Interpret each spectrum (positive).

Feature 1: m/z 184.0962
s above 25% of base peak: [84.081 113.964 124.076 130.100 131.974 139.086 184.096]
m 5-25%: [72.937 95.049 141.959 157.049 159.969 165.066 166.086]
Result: Ion formula C9H14NO3+; adduct and structure open. RT = 0.6 min

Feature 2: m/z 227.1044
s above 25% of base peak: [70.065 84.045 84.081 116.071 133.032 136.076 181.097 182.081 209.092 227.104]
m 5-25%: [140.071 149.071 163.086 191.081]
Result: Fragments with one fitting formula: 140.071 C7H10NO2+, 136.076 C8H10NO+, 116.071 C5H10NO2+, 84.081 C5H10N+, 84.045 C4H6NO+, 70.065 C4H8N+. RT = 0.6 min

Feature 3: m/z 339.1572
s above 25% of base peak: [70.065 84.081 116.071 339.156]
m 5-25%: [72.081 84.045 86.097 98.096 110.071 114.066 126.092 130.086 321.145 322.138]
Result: Tentative composition C16H24ClN4O2+. This scan alone may not settle the call. RT = 0.7 min.
Peaks: 70.065 C4H8N+; 72.081 C4H10N+; 84.045 C4H6NO+; 84.081 C5H10N+; 86.097 C5H12N+; 98.096 C6H12N+; 110.071 C5H8N3+; 114.066 C4H8N3O+; 116.071 C5H10NO2+; 126.092 C7H12NO+; 130.086 C6H12NO2+; 339.156 precursor

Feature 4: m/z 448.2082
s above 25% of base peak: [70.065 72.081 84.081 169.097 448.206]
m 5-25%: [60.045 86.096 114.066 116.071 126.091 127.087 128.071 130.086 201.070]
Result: Fragments with one fitting formula: 127.087 C6H11N2O+, 116.071 C5H10NO2+, 86.096 C5H12N+, 84.081 C5H10N+, 72.081 C4H10N+, 70.065 C4H8N+, 60.045 C2H6NO+. Formula candidates: C22H30N3O7+ 0.36. RT = 0.7 min

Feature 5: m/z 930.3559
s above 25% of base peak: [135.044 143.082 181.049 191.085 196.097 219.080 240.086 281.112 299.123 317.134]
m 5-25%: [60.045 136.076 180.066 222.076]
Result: Fragments with one fitting formula: 143.082 C6H11N2O2+, 136.076 C8H10NO+, 60.045 C2H6NO+. RT = 0.7 min

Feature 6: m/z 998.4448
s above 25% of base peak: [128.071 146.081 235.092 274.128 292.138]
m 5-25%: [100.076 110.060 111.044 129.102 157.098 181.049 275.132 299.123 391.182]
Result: Fragments with one fitting formula: 146.081 C6H12NO3+, 129.102 C6H13N2O+, 111.044 C6H7O2+, 110.060 C6H8NO+. RT = 0.7 min

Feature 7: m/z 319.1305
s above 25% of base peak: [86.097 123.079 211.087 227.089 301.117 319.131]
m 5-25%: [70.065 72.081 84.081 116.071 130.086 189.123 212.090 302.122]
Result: Likely formula C16H18N2O5 ([M+H]+, ion C16H19N2O5+). RT = 0.7 min.
Peaks: 70.065 C4H8N+; 72.081 C4H10N+; 84.081 C5H10N+; 86.097 C5H12N+; 116.071 C5H10NO2+; 130.086 C6H12NO2+; 211.087 C13H11N2O+; 301.117 C16H17N2O4+; 319.131 precursor
Ranked candidates for C16H18N2O5 [M+H]+: 1-(9H-pyrido[3,4-b]indol-1-yl)pentane-1,2,3,4,5-pentol, OCC(O)C(O)C(O)C(O)c1nccc2c1[nH]c1ccccc12 (in silico), p=0.11; OCc1cc2c([nH]c3ccccc32)c(C(O)C(O)C(O)CO)n1, p=0.06; 1-(1H-perimidin-2-yl)pentane-1,2,3,4,5-pentol, OCC(O)C(O)C(O)C(O)C1=Nc2cccc3cccc(c23)N1, p=0.04; not listed, p=0.79

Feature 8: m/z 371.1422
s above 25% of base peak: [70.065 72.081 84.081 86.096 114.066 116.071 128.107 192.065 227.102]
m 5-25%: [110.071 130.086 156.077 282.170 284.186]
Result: Fragments with one fitting formula: 130.086 C6H12NO2+, 128.107 C7H14NO+, 116.071 C5H10NO2+, 86.096 C5H12N+, 84.081 C5H10N+, 72.081 C4H10N+, 70.065 C4H8N+. RT = 0.7 min

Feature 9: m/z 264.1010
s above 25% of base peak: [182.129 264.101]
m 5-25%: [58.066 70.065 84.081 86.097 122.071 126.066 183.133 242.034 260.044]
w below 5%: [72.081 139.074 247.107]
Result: Fragments with one fitting formula: 126.066 C5H8N3O+, 122.071 C6H8N3+, 86.097 C5H12N+, 84.081 C5H10N+, 70.065 C4H8N+, 58.066 C3H8N+. Formula candidates: C9H18N3O4S+ 0.12. RT = 0.7 min

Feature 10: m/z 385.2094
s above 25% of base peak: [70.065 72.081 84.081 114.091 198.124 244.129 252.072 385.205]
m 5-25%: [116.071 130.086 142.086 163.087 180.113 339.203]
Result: Fragments with one fitting formula: 142.086 C7H12NO2+, 130.086 C6H12NO2+, 116.071 C5H10NO2+, 114.091 C6H12NO+, 84.081 C5H10N+, 72.081 C4H10N+, 70.065 C4H8N+. Formula candidates: C17H29N4O6+ 0.11. RT = 0.7 min

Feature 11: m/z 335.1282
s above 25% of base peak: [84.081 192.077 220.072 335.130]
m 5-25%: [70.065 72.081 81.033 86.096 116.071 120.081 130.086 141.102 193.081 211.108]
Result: Fragments with one fitting formula: 141.102 C7H13N2O+, 120.081 C8H10N+, 116.071 C5H10NO2+, 86.096 C5H12N+, 84.081 C5H10N+, 72.081 C4H10N+, 70.065 C4H8N+. RT = 0.7 min

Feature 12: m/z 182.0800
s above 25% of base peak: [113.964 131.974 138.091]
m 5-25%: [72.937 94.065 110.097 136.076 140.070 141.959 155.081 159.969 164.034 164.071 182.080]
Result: Tentative composition C9H12NO3+. This scan alone may not settle the call. Much of the strong signal is not assigned to this ion. RT = 0.7 min

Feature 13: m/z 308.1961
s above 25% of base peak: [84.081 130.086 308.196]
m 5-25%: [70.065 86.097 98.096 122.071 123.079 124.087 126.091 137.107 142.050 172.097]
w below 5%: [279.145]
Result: Tentative composition C16H26N3O3+. RT = 0.7 min.
Peaks: 70.065 C4H8N+; 84.081 C5H10N+; 86.097 C5H12N+; 98.096 C6H12N+; 122.071 C6H8N3+; 123.079 C6H9N3+•; 124.087 C6H10N3+; 126.091 C7H12NO+; 130.086 C6H12NO2+; 137.107 C8H13N2+; 142.050 C6H8NO3+; 172.097 C8H14NO3+; 308.196 precursor

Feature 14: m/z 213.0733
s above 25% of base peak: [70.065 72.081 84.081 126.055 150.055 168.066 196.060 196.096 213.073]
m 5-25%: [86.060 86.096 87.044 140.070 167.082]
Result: Fragments with one fitting formula: 87.044 C4H7O2+, 70.065 C4H8N+. RT = 0.7 min

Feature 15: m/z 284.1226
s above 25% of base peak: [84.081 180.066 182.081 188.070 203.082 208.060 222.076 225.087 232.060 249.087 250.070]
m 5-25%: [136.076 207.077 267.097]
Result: Tentative composition C12H18N3O5+. This scan alone may not settle the call. RT = 0.7 min.
Peaks: 84.081 C5H10N+; 136.076 C8H10NO+; 180.066 C9H10NO3+; 182.081 C9H12NO3+; 188.070 C11H10NO2+; 203.082 C11H11N2O2+; 207.077 C10H11N2O3+; 208.060 C10H10NO4+; 222.076 C11H12NO4+; 225.087 C10H13N2O4+; 249.087 C12H13N2O4+; 267.097 C12H15N2O5+

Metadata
Source: Mus musculus
Acquired on: Q Exactive
Preparation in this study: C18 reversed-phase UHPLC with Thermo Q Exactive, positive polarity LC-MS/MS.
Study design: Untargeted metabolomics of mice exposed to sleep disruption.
Treatment: sleep disruption (group not specified)
Strain: C57BL/6N
Method: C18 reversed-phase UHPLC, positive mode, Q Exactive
Dataset: ONR MouseStudy
MassIVE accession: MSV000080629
